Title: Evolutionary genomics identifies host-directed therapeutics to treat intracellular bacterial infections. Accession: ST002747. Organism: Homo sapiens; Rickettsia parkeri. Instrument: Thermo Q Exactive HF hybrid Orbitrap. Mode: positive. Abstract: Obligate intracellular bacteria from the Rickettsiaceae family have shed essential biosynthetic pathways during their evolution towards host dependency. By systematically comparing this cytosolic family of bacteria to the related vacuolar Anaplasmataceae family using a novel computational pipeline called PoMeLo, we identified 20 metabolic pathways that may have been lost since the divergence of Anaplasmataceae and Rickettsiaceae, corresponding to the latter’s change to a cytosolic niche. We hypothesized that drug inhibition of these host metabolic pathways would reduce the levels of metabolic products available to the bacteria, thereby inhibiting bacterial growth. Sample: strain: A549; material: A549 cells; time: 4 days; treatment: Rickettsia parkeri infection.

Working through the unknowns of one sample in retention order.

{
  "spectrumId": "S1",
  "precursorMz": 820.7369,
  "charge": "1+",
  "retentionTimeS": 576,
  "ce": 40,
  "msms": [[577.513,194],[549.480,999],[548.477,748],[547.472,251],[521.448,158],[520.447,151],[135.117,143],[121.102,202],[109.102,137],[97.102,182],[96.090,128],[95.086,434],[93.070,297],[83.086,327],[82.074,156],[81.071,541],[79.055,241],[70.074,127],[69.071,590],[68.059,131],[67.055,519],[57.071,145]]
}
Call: Tentative composition C51H98NO6+.
Assigned peaks: 549.480 = C34H63NO4+• | 521.448 = C32H59NO4+• | 121.102 = C9H13+ | 109.102 = C8H13+ | 97.102 = C7H13+ | 95.086 = C7H11+ | 93.070 = C7H9+ | 83.086 = C6H11+ | 81.071 = C6H9+ | 79.055 = C6H7+ | 69.071 = C5H9+ | 67.055 = C5H7+ | 57.071 = C4H9+

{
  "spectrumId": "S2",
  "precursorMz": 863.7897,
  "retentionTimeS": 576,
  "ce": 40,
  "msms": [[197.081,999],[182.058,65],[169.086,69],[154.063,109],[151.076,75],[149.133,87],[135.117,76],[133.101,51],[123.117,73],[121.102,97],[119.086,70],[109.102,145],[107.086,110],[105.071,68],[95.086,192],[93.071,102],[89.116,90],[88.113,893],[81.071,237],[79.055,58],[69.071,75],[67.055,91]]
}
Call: Tentative composition C54H104NO6+. The selected precursor is its M+1 isotope peak. The spectrum may be mixed.

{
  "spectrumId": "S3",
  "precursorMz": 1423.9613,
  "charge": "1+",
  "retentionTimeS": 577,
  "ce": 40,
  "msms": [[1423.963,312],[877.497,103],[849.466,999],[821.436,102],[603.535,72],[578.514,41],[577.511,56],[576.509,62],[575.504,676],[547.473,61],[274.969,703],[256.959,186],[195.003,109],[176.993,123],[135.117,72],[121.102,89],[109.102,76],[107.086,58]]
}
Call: Tentative composition C77H142NaO17P2+. Another ion of the same compound would help confirm this. Much of the strong signal is not assigned to this ion.

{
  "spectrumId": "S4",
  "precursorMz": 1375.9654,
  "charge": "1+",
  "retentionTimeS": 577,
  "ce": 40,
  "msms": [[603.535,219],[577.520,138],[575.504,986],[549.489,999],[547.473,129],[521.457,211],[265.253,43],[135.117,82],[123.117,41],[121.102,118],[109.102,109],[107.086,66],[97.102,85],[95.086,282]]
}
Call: The ion is C75H141O17P2+. Much of the strong signal is not assigned to this ion.

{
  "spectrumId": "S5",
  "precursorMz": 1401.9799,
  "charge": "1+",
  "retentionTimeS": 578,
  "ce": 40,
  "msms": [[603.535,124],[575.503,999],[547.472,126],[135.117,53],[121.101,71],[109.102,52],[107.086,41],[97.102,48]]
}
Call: Tentative composition C77H143O17P2+. Much of the strong signal is not assigned to this ion.

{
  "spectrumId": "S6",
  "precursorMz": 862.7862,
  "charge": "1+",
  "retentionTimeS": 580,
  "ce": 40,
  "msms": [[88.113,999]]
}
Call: Tentative composition C54H104NO6+.

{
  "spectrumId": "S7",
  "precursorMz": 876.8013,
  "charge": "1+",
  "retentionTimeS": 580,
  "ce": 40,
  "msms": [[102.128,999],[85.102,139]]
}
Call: Tentative composition C55H106NO6+.
Assigned peaks: 85.102 = C6H13+

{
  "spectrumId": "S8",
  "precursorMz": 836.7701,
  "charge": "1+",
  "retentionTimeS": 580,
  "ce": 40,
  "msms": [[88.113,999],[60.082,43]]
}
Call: Tentative composition C52H102NO6+. Class: Glycerolipids.

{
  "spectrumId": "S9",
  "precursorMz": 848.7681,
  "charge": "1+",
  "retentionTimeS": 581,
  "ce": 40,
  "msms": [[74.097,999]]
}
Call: Tentative composition C53H102NO6+. This scan alone may not settle the call.

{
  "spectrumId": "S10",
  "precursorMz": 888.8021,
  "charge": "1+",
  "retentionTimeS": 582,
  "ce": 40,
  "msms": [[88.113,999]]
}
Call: Tentative composition C56H106NO6+.

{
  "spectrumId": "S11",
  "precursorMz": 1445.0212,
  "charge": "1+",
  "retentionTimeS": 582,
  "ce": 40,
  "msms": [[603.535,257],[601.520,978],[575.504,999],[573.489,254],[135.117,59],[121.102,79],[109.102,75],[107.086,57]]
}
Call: The ion is C79H148NO17P2+. Much of the strong signal is not assigned to this ion.

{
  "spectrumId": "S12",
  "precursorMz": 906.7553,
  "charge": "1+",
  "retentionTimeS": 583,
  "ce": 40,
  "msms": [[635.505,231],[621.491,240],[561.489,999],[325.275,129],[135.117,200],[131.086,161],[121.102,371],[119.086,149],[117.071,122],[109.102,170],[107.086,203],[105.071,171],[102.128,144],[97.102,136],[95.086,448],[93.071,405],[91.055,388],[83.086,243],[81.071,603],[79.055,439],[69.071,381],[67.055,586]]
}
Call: The ion is C58H100NO6+.
Assigned peaks: 621.491 = C41H65O4+ | 135.117 = C10H15+ | 131.086 = C10H11+ | 121.102 = C9H13+ | 119.086 = C9H11+ | 117.071 = C9H9+ | 109.102 = C8H13+ | 107.086 = C8H11+ | 105.071 = C8H9+ | 97.102 = C7H13+ | 95.086 = C7H11+ | 93.071 = C7H9+ | 91.055 = C7H7+ | 83.086 = C6H11+ | 81.071 = C6H9+ | 79.055 = C6H7+ | 69.071 = C5H9+ | 67.055 = C5H7+

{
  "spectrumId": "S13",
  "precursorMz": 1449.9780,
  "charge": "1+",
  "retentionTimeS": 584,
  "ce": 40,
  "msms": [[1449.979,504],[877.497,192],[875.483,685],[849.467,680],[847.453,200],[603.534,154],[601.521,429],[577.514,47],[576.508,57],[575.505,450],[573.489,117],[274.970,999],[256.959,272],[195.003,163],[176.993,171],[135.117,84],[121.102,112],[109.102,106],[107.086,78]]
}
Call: Tentative composition C79H144NaO17P2+. Much of the strong signal is not assigned to this ion.

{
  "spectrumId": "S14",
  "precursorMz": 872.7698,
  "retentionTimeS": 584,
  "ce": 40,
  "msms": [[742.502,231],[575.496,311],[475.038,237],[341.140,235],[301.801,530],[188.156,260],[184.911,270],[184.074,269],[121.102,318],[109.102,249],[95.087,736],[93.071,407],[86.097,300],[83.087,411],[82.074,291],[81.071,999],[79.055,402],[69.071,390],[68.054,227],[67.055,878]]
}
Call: Tentative composition C55H102NO6+.
Assigned peaks: 575.496 = C36H65NO4+• | 184.074 = C9H12O4+• | 121.102 = C9H13+ | 109.102 = C8H13+ | 95.087 = C7H11+ | 93.071 = C7H9+ | 83.087 = C6H11+ | 81.071 = C6H9+ | 79.055 = C6H7+ | 69.071 = C5H9+ | 67.055 = C5H7+

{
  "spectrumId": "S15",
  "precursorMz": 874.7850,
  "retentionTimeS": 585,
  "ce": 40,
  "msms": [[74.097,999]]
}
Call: Tentative composition C55H104NO6+.
